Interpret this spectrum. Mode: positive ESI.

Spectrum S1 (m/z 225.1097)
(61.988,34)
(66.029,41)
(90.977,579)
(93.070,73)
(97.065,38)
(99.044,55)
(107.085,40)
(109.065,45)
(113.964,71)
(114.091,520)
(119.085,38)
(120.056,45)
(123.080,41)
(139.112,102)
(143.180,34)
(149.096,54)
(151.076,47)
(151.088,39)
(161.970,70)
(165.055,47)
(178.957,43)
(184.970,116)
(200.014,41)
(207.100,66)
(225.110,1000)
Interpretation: Ion formula C10H18NaO4+; adduct and structure open. Retention time: 1.2 min.

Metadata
Organism: Homo sapiens
Instrument: Q Exactive
Preparation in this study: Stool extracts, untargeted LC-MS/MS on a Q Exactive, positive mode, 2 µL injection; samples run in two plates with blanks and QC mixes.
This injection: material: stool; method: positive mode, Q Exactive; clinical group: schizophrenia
Data set: Schizophrenia and aging study
